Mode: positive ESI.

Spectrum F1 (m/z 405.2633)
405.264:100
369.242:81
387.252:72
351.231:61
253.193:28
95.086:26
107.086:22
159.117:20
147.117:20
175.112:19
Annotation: C24H37O5+; most likely C24H36O5 as [M+H]+. No structure assigned. Confidence 0.81. Retention time: 249 s.
Peak assignments: 405.264 C24H37O5+ precursor; 369.242 C24H33O3+; 175.112 C12H15O+; 159.117 C12H15+; 147.117 C11H15+; 107.086 C8H11+; 95.086 C7H11+
Possible structures for C24H36O5 [M+H]+ (probability): 12alpha-hydroxy-3,7-diketocholanic acid, CC(CCC(=O)O)C1CCC2C3C(=O)CC4CC(=O)CCC4(C)C3CC(O)C12C, p=0.15; 3alpha,12alpha-Dihydroxy-6-oxo-5beta-chol-7-en-24-oic Acid, CC(CCC(=O)O)C1CCC2C3=CC(=O)C4CC(O)CCC4(C)C3CC(O)C21C, p=0.09; 6,7-diketolithocholic acid, CC(CCC(=O)O)C1CCC2C3C(=O)C(=O)C4CC(O)CCC4(C)C3CCC12C, p=0.04; 3alpha-Hydroxy-1,7-dioxo-5beta-cholan-24-oic Acid, CC(CCC(=O)O)C1CCC2C3C(=O)CC4CC(O)CC(=O)C4(C)C3CCC12C, p=0.04; 2beta,3beta-Dihydroxy-6-oxo-5alpha-chol-7-en-24-oic acid, CC(CCC(=O)O)C1CCC2C3=CC(=O)C4CC(O)C(O)CC4(C)C3CCC21C, p=0.03; not listed, p=0.65

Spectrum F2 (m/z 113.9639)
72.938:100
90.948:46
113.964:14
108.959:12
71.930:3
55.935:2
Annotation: Reads as iron adduct ion (FeC2H4NO+). Confidence 0.97. Retention time: 249 s.

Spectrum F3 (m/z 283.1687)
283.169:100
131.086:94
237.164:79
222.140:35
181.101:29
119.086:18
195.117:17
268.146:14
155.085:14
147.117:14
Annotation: C19H23O2+; most likely C19H22O2 as [M+H]+. No structure assigned. Confidence 0.71. Retention time: 250 s.
Peak assignments: 283.169 C19H23O2+ precursor; 268.146 C18H20O2+•; 237.164 C18H21+; 222.140 C17H18+•; 195.117 C15H15+; 181.101 C14H13+; 155.085 C12H11+; 147.117 C11H15+; 131.086 C10H11+; 119.086 C9H11+

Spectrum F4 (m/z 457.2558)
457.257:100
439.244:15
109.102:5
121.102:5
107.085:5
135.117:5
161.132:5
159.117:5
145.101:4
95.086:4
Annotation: C25H38NaO6+; most likely C25H38O6 as [M+Na]+. No structure assigned. Confidence 0.92. Retention time: 250 s.
Peak assignments: 457.257 C25H38NaO6+ precursor; 161.132 C12H17+; 159.117 C12H15+; 145.101 C11H13+; 135.117 C10H15+; 121.102 C9H13+; 109.102 C8H13+; 107.085 C8H11+; 95.086 C7H11+

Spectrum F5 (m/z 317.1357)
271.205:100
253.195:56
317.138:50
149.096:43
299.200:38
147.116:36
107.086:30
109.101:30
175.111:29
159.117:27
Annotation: C16H22NaO5+; most likely C16H22O5 as [M+Na]+. No structure assigned. Confidence 0.77. Retention time: 252 s.
Peak assignments: 317.138 C16H22NaO5+ precursor; 175.111 C12H15O+; 159.117 C12H15+; 149.096 C10H13O+; 147.116 C11H15+; 109.101 C8H13+; 107.086 C8H11+

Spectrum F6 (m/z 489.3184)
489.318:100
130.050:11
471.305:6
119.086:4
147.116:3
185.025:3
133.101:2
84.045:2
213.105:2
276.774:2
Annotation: Tentative composition C27H46NaO6+. A better scan would help confirm this. Retention time: 253 s.

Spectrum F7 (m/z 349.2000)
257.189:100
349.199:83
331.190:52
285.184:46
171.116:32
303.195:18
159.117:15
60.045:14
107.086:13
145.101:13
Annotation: Neutral losses: H2O to 331.190, CH2O2 to 303.195, CH2O2 + H2O to 285.184. Fragments with one fitting formula: 159.117 C12H15+, 145.101 C11H13+, 107.086 C8H11+. Retention time: 254 s.

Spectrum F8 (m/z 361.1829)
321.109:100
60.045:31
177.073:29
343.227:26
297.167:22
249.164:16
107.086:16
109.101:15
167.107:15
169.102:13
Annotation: Neutral losses: CH2O2 + H2O to 297.167. Fragments with one fitting formula: 109.101 C8H13+, 107.086 C8H11+. Retention time: 254 s.

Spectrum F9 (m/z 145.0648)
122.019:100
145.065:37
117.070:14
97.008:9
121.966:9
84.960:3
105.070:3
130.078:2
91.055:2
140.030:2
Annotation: The ion is C10H9O+. A better scan would help confirm this. Much of the strong signal is not assigned to this ion. Retention time: 255 s.

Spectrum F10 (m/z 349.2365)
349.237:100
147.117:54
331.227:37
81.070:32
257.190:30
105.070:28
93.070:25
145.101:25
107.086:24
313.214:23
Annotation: C21H33O4+; most likely C21H32O4 as [M+H]+. No structure assigned. Confidence 0.71. Retention time: 256 s.
Peak assignments: 349.237 C21H33O4+ precursor; 331.227 C21H31O3+; 257.190 C18H25O+; 147.117 C11H15+; 145.101 C11H13+; 107.086 C8H11+; 105.070 C8H9+; 93.070 C7H9+; 81.070 C6H9+
Possible structures for C21H32O4 [M+H]+ (probability): Alfadolone, CC12CC(=O)C3C(CCC4CC(O)CCC43C)C1CCC2C(=O)CO, p=0.27; CC(=O)C1(O)CCC2C3CCC4CC(O)CCC4(C)C3C(=O)CC21C, p=0.21; CC(=O)C1CCC2C3CCC4CC(O)C(O)CC4(C)C3C(=O)CC12C, p=0.12; CC(=O)C1CCC2C3CC(=O)C4CC(O)C(O)CC4(C)C3CCC12C, p=0.08; not listed, p=0.32

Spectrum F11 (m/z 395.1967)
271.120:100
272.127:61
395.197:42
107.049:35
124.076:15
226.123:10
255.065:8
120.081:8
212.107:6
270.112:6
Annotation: Tentative composition C23H27N2O4+. A better scan would help confirm this. Confidence 0.79. Retention time: 256 s.
Peak assignments: 395.197 C23H27N2O4+ precursor; 271.120 C16H17NO3+•; 270.112 C16H16NO3+; 255.065 C15H11O4+; 226.123 C15H16NO+; 212.107 C14H14NO+; 124.076 C7H10NO+; 120.081 C8H10N+; 107.049 C7H7O+

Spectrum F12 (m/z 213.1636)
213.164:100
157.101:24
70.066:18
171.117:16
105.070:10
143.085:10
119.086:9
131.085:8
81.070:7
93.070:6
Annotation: Neutral losses: C3H6 to 171.117, C4H8 to 157.101. Fragments with one fitting formula: 171.117 C13H15+, 157.101 C12H13+, 143.085 C11H11+, 131.085 C10H11+, 119.086 C9H11+, 105.070 C8H9+, 93.070 C7H9+, 81.070 C6H9+. Retention time: 259 s.

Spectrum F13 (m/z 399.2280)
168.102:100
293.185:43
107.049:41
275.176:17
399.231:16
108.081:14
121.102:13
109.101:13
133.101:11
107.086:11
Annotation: C23H31N2O4+; most likely C23H30N2O4 as [M+H]+. No structure assigned. Confidence 0.79. Retention time: 259 s.
Peak assignments: 399.231 C23H31N2O4+ precursor; 275.176 C16H23N2O2+; 168.102 C9H14NO2+; 133.101 C10H13+; 121.102 C9H13+; 109.101 C8H13+; 108.081 C7H10N+; 107.086 C8H11+; 107.049 C7H7O+

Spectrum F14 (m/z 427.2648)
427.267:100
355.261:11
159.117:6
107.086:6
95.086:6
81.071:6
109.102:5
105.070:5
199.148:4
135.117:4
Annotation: Fragments with one fitting formula: 159.117 C12H15+, 135.117 C10H15+, 109.102 C8H13+, 107.086 C8H11+, 105.070 C8H9+, 95.086 C7H11+, 81.071 C6H9+. Retention time: 259 s.

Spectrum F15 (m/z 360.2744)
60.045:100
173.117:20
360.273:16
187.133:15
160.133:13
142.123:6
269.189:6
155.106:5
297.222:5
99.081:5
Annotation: C19H38NO5+; most likely C19H37NO5 as [M+H]+. No structure assigned. Confidence 0.83. Retention time: 260 s.
Peak assignments: 360.273 C19H38NO5+ precursor; 187.133 C10H19O3+; 173.117 C9H17O3+; 160.133 C8H18NO2+; 155.106 C9H15O2+; 142.123 C8H16NO+; 99.081 C6H11O+; 60.045 C2H6NO+

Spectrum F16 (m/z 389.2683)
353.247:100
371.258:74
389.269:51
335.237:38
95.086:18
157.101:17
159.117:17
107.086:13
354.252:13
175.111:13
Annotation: [M+H-2H2O]+ of C24H40O6; probably CC(CCC(=O)O)C1CCC2C3C(O)C(O)C4CC(O)CCC4(C)C3CC(O)C12C or a near isomer. Confidence 0.83. Retention time: 261 s.
Peak assignments: 389.269 C24H37O4+ precursor; 371.258 C24H35O3+; 353.247 C24H33O2+; 335.237 C24H31O+; 175.111 C12H15O+; 159.117 C12H15+; 157.101 C12H13+; 107.086 C8H11+; 95.086 C7H11+
Possible structures (probability): 3beta,7alpha,12alpha-Trihydroxychol-5-en-24-oic Acid, CC(CCC(=O)O)C1CCC2C3C(O)C=C4CC(O)CCC4(C)C3CC(O)C12C as [M+H-H2O]+, p=0.11; CC(CCC(=O)O)C1CCC2C3C(O)C(O)C4CC(O)CCC4(C)C3CC(O)C12C as [M+H-2H2O]+, p=0.05; CC(CCC(=O)O)C1CCC2C3C(=O)C(O)C4CC(O)CCC4(C)C3CCC12C as [M+H-H2O]+, p=0.04; not listed, p=0.80

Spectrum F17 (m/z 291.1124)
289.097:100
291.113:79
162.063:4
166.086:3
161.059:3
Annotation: Candidate ion formulas, none certain: C18H15N2O2+ (79% of fragment height). The first would be C18H14N2O2 as [M+H]+. Retention time: 261 s.

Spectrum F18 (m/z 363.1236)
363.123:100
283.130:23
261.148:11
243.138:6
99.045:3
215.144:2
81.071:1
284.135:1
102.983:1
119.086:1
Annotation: C17H24NaO5S+; most likely C17H24O5S as [M+Na]+. No structure assigned. This ion alone may not settle the call. Confidence 0.89. Retention time: 262 s.
Peak assignments: 363.123 C17H24NaO5S+ precursor; 283.130 C16H20NaO3+; 261.148 C16H21O3+; 243.138 C16H19O2+; 215.144 C15H19O+; 119.086 C9H11+; 102.983 CH4NaO2S+; 99.045 C5H7O2+; 81.071 C6H9+

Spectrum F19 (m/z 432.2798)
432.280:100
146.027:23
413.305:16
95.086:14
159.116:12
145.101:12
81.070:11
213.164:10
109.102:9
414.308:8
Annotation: C24H40NaO5+; most likely C24H40O5 as [M+Na]+. No structure assigned. The selected precursor is its M+1 isotope peak. Confidence 0.74. Retention time: 262 s.

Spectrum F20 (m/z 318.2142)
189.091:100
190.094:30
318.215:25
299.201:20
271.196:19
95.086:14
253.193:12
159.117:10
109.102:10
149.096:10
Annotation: Tentative composition C20H29O3+. The selected precursor is its M+1 isotope peak. Confidence 0.89. Retention time: 263 s.

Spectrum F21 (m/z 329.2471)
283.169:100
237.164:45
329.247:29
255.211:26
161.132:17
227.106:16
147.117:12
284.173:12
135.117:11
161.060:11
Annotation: The ion is C22H33O2+. A better scan would help confirm this. Much of the strong signal is not assigned to this ion. Retention time: 263 s.

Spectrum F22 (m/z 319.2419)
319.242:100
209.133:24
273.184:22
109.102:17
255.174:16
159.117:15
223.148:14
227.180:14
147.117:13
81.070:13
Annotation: Tentative composition C24H31+. Confidence 0.53. Retention time: 264 s.
Peak assignments: 319.242 C24H31+ precursor; 227.180 C17H23+; 223.148 C17H19+; 209.133 C16H17+; 159.117 C12H15+; 147.117 C11H15+; 109.102 C8H13+; 81.070 C6H9+

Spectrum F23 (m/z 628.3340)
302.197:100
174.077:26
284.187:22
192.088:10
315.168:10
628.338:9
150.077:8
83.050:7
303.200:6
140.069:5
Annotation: Fragments with one fitting formula: 174.077 C8H8N5+, 83.050 C5H7O+. Retention time: 265 s.

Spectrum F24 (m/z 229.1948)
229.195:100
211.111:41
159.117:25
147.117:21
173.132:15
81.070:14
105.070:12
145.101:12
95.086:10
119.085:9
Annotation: Neutral losses: C4H8 to 173.132. Fragments with one fitting formula: 159.117 C12H15+, 147.117 C11H15+, 145.101 C11H13+, 119.085 C9H11+, 105.070 C8H9+, 95.086 C7H11+, 81.070 C6H9+. Retention time: 267 s.

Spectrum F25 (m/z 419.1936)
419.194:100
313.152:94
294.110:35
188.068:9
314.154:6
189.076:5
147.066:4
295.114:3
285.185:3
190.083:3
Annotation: Tentative composition C23H28N2NaO4+. Confidence 0.64. Retention time: 268 s.
Peak assignments: 419.194 C23H28N2NaO4+ precursor; 313.152 C16H22N2NaO3+; 294.110 C16H17NNaO3+; 188.068 C9H11NNaO2+; 147.066 C6H11O4+

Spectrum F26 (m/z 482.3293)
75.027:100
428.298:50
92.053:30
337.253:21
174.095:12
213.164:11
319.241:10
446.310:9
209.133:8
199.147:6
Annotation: [M+H]+ of C27H47NO4S; a weak lead is CSCCNC(=O)CCC(C)C1CCC2C3C(O)CC4CC(O)CCC4(C)C3CC(O)C12C or something close to it. Likely class: Steroids and steroid derivatives. Confidence 0.52. Retention time: 268 s.
Peak assignments: 446.310 C27H44NO2S+; 428.298 C27H42NOS+; 337.253 C24H33O+; 213.164 C16H21+; 209.133 C16H17+; 199.147 C15H19+; 174.095 C8H16NOS+; 92.053 C3H10NS+; 75.027 C3H7S+
Possible structures for C27H47NO4S [M+H]+ (probability): CSCCNC(=O)CCC(C)C1CCC2C3C(O)CC4CC(O)CCC4(C)C3CC(O)C12C, p=0.37; CSCCNC(=O)CCC(C)C1CCC2C3C(O)C(O)C4CC(O)CCC4(C)C3CCC12C, p=0.14; CSCCNC(=O)CCC(C)C1C(O)CC2C3C(O)CC4CC(O)CCC4(C)C3CCC21C (in silico), p=0.03; not listed, p=0.46

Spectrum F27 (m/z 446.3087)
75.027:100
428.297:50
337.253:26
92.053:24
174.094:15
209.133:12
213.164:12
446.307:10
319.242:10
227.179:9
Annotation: Tentative composition C27H44NO2S+. Confidence 0.72. Retention time: 269 s.
Peak assignments: 446.307 C27H44NO2S+ precursor; 337.253 C24H33O+; 319.242 C24H31+; 227.179 C17H23+; 213.164 C16H21+; 209.133 C16H17+; 174.094 C8H16NOS+; 92.053 C3H10NS+; 75.027 C3H7S+
Possible structures (probability): CSCCNC(=O)CCC(C)C1CCC2C3C(O)C(O)C4CC(O)CCC4(C)C3CCC12C as [M+H-2H2O]+, p=0.17; CSCCNC(=O)CCC(C)C1CCC2C3C(O)CC4CC(=O)CCC4(C)C3CCC12C as [M+H-H2O]+ (in silico), p=0.06; not listed, p=0.77

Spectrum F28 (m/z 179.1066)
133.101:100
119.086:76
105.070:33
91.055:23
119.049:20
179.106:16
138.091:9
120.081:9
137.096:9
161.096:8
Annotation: C11H15O2+; most likely C11H14O2 as [M+H]+. No structure assigned. Confidence 0.74. Retention time: 269 s.
Peak assignments: 179.106 C11H15O2+ precursor; 161.096 C11H13O+; 137.096 C9H13O+; 133.101 C10H13+; 119.086 C9H11+; 119.049 C8H7O+; 105.070 C8H9+; 91.055 C7H7+

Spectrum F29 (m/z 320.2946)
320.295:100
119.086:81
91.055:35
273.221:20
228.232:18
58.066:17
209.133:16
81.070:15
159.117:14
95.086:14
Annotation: Tentative composition C21H38NO+. Confidence 0.81. Retention time: 269 s.
Peak assignments: 320.295 C21H38NO+ precursor; 228.232 C14H30NO+; 159.117 C12H15+; 119.086 C9H11+; 95.086 C7H11+; 91.055 C7H7+; 81.070 C6H9+; 58.066 C3H8N+
Possible structures for C21H37NO [M+H]+ (probability): Funtumidine, CC(O)C1CCC2C3CCC4CC(N)CCC4(C)C3CCC12C, p=0.23; CN(C)C1CCC2C3CCC4CC(O)CCC4(C)C3CCC21C, p=0.14; CCC1(N)C(O)CC2C3CCC4CCCCC4(C)C3CCC21C, p=0.06; CCN1CCCC2(C)C3CCC4(C)C(CCC4(C)O)C3CCC12, p=0.06; not listed, p=0.51

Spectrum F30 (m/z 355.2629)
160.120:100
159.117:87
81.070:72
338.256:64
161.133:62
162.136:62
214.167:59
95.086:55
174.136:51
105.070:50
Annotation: Tentative composition C24H35O2+. Confidence 0.58. Retention time: 270 s.
Peak assignments: 161.133 C12H17+; 159.117 C12H15+; 105.070 C8H9+; 95.086 C7H11+; 81.070 C6H9+

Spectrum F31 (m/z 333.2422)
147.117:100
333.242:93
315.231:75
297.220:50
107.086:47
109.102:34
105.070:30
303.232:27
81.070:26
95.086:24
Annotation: C21H33O3+; most likely C21H32O3 as [M+H]+. No structure assigned. Confidence 0.86. Retention time: 271 s.
Peak assignments: 333.242 C21H33O3+ precursor; 303.232 C20H31O2+; 147.117 C11H15+; 109.102 C8H13+; 107.086 C8H11+; 105.070 C8H9+; 95.086 C7H11+; 81.070 C6H9+
Possible structures for C21H32O3 [M+H]+ (probability): Alfaxalone, CC(=O)C1CCC2C3CCC4CC(O)CCC4(C)C3C(=O)CC12C, p=0.30; CC(=O)C1=CCC2C3CCC4CC(O)C(O)CC4(C)C3CCC12C, p=0.13; 21-Hydroxypregnenolone, CC12CCC(O)CC1=CCC1C2CCC2(C)C(C(=O)CO)CCC12, p=0.12; CC(=O)C1CCC2C3CC(O)=C4CC(O)CCC4(C)C3CCC12C, p=0.08; not listed, p=0.37

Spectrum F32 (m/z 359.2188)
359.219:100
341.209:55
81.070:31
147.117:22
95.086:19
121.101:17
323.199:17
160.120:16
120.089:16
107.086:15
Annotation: C20H32NaO4+; most likely C20H32O4 as [M+Na]+. No structure assigned. Confidence 0.81. Retention time: 271 s.
Peak assignments: 359.219 C20H32NaO4+ precursor; 341.209 C20H30NaO3+; 147.117 C11H15+; 121.101 C9H13+; 107.086 C8H11+; 95.086 C7H11+; 81.070 C6H9+
Possible structures for C20H32O4 [M+Na]+ (probability): Prostaglandin A1, CCCCCC(O)C=CC1C=CC(=O)C1CCCCCCC(=O)O, p=0.23; PGB1, CCCCCC(O)C=CC1=C(CCCCCCC(=O)O)C(=O)CC1, p=0.09; not listed, p=0.68

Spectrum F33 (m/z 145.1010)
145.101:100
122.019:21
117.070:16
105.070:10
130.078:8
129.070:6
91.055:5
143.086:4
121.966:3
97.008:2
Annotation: The ion is C11H13+. Confidence 1.00. Retention time: 271 s.
Peak assignments: 145.101 C11H13+ precursor; 130.078 C10H10+•; 129.070 C10H9+; 117.070 C9H9+; 105.070 C8H9+; 91.055 C7H7+
Possible structures for C11H14O [M+H-H2O]+ (probability): 4-methyl-1,2,3,4-tetrahydronaphthalen-1-ol, CC1CCC(O)c2ccccc21, p=0.04; 1-methyl-3,4-dihydro-2H-naphthalen-1-ol, CC1(O)CCCc2ccccc21, p=0.04; 2,2-dimethyl-1,3-dihydroinden-1-ol, CC1(C)Cc2ccccc2C1O, p=0.03; not listed, p=0.89

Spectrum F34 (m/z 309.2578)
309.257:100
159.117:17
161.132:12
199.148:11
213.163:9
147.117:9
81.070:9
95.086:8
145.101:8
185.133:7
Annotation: Fragments with one fitting formula: 161.132 C12H17+, 159.117 C12H15+, 147.117 C11H15+, 145.101 C11H13+, 95.086 C7H11+, 81.070 C6H9+. Retention time: 272 s.

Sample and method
Organism: Rattus norvegicus
Instrument: Q Exactive
Preparation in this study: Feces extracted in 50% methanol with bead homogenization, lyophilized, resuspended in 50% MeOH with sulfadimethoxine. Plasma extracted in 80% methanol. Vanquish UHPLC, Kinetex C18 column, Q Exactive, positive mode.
This injection: time: time point 2; latitude and longitude as deposited: 42.06 N, 87.67 W; extract: methanol-water methanol-water (1:1); treatment: control diet; material: feces; strain: Sprague Dawley; method: C18 reverse phase, positive mode, Q Exactive
Title: ONR Primary - Stool and Plasma
Tags: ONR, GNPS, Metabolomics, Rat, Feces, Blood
